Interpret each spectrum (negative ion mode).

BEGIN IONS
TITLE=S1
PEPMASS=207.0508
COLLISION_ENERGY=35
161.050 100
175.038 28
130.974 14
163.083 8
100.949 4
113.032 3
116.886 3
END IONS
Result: Tentative composition C7H11O7-. This scan alone may not settle the call. Some main peaks are unassigned, so the spectrum may be mixed. RT = 19.8 min

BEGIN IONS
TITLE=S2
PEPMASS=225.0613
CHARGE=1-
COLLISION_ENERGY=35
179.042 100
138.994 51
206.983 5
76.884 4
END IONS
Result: Tentative composition C7H13O8-. Some main peaks are unassigned, so the spectrum may be mixed. RT = 19.8 min

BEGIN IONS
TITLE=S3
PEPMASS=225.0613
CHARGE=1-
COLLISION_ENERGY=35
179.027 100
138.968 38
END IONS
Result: Tentative composition C7H13O8-. Some main peaks are unassigned, so the spectrum may be mixed. RT = 19.9 min

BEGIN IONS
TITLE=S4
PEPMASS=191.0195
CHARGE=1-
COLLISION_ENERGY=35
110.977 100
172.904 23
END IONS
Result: Likely inorganic or metal-containing ion. This scan alone may not settle the call. The spectrum may be mixed. RT = 20.1 min

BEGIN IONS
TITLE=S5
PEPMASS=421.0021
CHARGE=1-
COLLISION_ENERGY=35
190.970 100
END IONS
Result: Likely inorganic or metal-containing ion. RT = 20.2 min

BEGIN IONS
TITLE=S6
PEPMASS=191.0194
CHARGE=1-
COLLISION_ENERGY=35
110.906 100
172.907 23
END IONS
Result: Likely inorganic or metal-containing ion. This scan alone may not settle the call. The spectrum may be mixed. RT = 20.2 min

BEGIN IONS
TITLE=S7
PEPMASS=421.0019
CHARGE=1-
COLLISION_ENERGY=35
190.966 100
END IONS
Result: Likely inorganic or metal-containing ion. RT = 20.2 min

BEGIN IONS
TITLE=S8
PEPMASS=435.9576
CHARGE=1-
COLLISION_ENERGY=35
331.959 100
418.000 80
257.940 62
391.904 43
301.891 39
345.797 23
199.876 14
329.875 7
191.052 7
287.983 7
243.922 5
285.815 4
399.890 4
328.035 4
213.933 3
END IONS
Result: Likely inorganic or metal-containing ion. RT = 20.3 min

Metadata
Listed for the study as a whole: Petroselinum crispum, blank sample
MS platform: LTQ-FT (Thermo Fisher Scientific)
Sample metadata: organism: Petroselinum crispum; treatment: cultivation shelf grown, 34S labeled; tissue: shoot; cultivar: Paramount
Data set: LC-MS analysis of parsley
Repository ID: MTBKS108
